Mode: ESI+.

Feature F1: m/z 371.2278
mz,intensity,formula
73.0286,4,
81.0699,2,
87.0441,8,C4H7O2+
89.0597,100,C4H9O2+ (piece *CCOCCO)
90.0629,2,
99.0441,2,
133.0859,49,
177.1122,11,C8H17O4+ (piece *CCOCCOCCOCCO)
327.2010,2,
371.2266,2,C16H35O9+ precursor
Annotation: [M+H]+ of C16H34O9, probably Octaethylene glycol, OCCOCCOCCOCCOCCOCCOCCOCCO. Class: Organooxygen compounds. It comes off at 2.8 min.
Possible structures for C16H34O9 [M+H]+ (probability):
Octaethylene glycol, OCCOCCOCCOCCOCCOCCOCCOCCO 0.72
other 0.28

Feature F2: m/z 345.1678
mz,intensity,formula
81.0701,21,C6H9+
89.0597,100,
91.0542,24,C7H7+
93.0699,19,C7H9+
107.0855,19,C8H11+
109.1012,27,C8H13+
121.1013,20,C9H13+
133.0860,63,
327.2007,22,
345.1676,43,C20H25O5+ precursor
Annotation: Tentative composition C20H25O5+. This scan alone may not settle the call. It comes off at 2.8 min.

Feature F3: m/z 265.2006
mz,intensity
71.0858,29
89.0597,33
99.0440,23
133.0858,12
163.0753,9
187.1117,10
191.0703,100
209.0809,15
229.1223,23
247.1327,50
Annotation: Composition C13H29O5+; not identified further. This scan alone may not settle the call. Much of the strong signal is not assigned to this ion. It comes off at 2.8 min.

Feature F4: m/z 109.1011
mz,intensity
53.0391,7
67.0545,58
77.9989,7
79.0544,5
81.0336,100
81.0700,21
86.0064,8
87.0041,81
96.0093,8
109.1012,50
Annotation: Composition C8H13+; not identified further. Much of the strong signal is not assigned to this ion. It comes off at 2.8 min.

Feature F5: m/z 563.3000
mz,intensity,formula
81.0700,3,C6H9+
87.0440,8,C4H7O2+
89.0597,32,C4H9O2+
99.0440,8,C5H7O2+
99.0805,3,C6H11O+
101.0598,5,C5H9O2+
133.0859,15,
177.1123,4,C8H17O4+
184.0735,3,
563.3051,100,C25H48NaO12+ precursor
Annotation: Ion C25H48NaO12+, likely [M+Na]+ of C25H48O12; structure open. Another ion of the same compound would help confirm this. It comes off at 2.9 min.

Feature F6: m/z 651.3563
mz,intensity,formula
81.0701,2,C6H9+
87.0441,5,C4H7O2+
89.0598,21,C4H9O2+
99.0440,15,C5H7O2+
99.0803,2,C6H11O+
117.0545,3,C5H9O3+
133.0858,10,
177.1126,2,C8H17O4+
579.3352,4,
651.3567,100,C29H56NaO14+ precursor
Annotation: Ion C29H56NaO14+, likely [M+Na]+ of C29H56O14; structure open. Another ion of the same compound would help confirm this. It comes off at 2.9 min.

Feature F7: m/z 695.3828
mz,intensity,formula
87.0442,6,C4H7O2+
89.0598,22,C4H9O2+
99.0441,11,C5H7O2+
99.0802,3,C6H11O+
101.0597,3,C5H9O2+
117.0548,3,C5H9O3+
133.0859,11,
177.1124,2,C8H17O4+
623.3627,3,
695.3829,100,C31H60NaO15+ precursor
Annotation: Tentative composition C31H60NaO15+. Another ion of the same compound would help confirm this. It comes off at 2.9 min.

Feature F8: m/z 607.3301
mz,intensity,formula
87.0441,6,C4H7O2+
89.0597,28,C4H9O2+
99.0440,8,C5H7O2+
99.0804,3,C6H11O+
101.0598,5,C5H9O2+
104.1068,5,
133.0860,14,
177.1123,3,C8H17O4+
184.0731,5,C9H12O4+•
607.3301,100,C27H52NaO13+ precursor
Annotation: Ion C27H52NaO13+, likely [M+Na]+ of C27H52O13; structure open. Another ion of the same compound would help confirm this. It comes off at 2.9 min.

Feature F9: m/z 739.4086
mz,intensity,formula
86.0965,6,
87.0440,12,C4H7O2+
89.0597,56,C4H9O2+
90.0630,6,
99.0441,23,C5H7O2+
99.0807,10,C6H11O+
101.0598,51,C5H9O2+
102.0630,13,
133.0858,32,
739.4092,100,C33H64NaO16+ precursor
Annotation: Tentative composition C33H64NaO16+. Another ion of the same compound would help confirm this. It comes off at 2.9 min.

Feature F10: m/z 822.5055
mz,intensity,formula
55.0183,6,C3H3O+
73.0286,17,C3H5O2+
81.0701,4,C6H9+
87.0441,16,C4H7O2+
89.0597,72,C4H9O2+
99.0441,100,C5H7O2+
99.0804,12,C6H11O+
117.0546,12,C5H9O3+
133.0859,40,
177.1122,9,C8H17O4+
Annotation: Ion C37H76NO18+, likely [M+NH4]+ of C37H72O18; structure open. It comes off at 2.9 min.

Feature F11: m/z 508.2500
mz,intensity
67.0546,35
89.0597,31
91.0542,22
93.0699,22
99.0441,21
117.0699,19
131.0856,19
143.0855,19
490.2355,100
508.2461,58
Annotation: Low-mass fragments fit 143.0855 C11H11+, 131.0856 C10H11+, 117.0699 C9H9+, 99.0441 C5H7O2+, 93.0699 C7H9+, 91.0542 C7H7+, 89.0597 C4H9O2+, 67.0546 C5H7+. Possible markers: 91.0542 (benzyl or tropylium), 89.0597 (polyethylene glycol unit). No formula scored well. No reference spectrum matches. It comes off at 3.0 min.

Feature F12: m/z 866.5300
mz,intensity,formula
55.0183,6,C3H3O+
73.0287,7,C3H5O2+
81.0701,4,C6H9+
87.0441,13,C4H7O2+
89.0597,59,C4H9O2+
99.0441,100,C5H7O2+
99.0804,10,C6H11O+
117.0546,8,C5H9O3+
133.0859,38,
177.1122,8,C8H17O4+
Annotation: Ion C39H80NO19+, likely [M+NH4]+ of C39H76O19; structure open. It comes off at 3.0 min.

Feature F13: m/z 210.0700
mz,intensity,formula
58.0292,16,C2H4NO+
59.0496,12,C3H7O+
70.0654,3,
87.0441,9,
89.0597,10,
98.0601,53,C5H8NO+
103.0754,11,
125.0153,100,C7H6Cl+ loss of C4H7NO
175.0962,4,
210.0681,78,C11H13ClNO+ precursor
Annotation: Ion C11H13ClNO+, likely [M+H]+ of C11H12ClNO; structure open. It comes off at 3.0 min.

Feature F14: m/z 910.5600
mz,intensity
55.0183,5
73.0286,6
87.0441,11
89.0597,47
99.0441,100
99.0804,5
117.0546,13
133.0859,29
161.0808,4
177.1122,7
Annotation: Low-mass fragments fit 117.0546 C5H9O3+, 99.0441 C5H7O2+, 89.0597 C4H9O2+, 87.0441 C4H7O2+, 73.0286 C3H5O2+. Possible markers: 89.0597 (polyethylene glycol unit). No formula scored well. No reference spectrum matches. It comes off at 3.0 min.

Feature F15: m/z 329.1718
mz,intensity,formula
73.0286,37,C3H5O2+
79.0544,25,C6H7+
81.0700,23,C6H9+
89.0598,100,
90.0630,23,
93.0699,28,C7H9+
95.0492,23,C6H7O+
133.0859,56,
311.1615,44,C18H24NaO3+ loss of H2O
329.1721,62,C18H26NaO4+ precursor
Annotation: Tentative composition C18H26NaO4+. This scan alone may not settle the call. It comes off at 3.1 min.

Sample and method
Source given for the study: environmental samples
Instrument: Q Exactive
Preparation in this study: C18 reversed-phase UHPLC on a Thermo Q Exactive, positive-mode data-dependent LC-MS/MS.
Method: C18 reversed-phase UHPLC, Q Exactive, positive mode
Study: EMP 500 Metabolomics
Tags: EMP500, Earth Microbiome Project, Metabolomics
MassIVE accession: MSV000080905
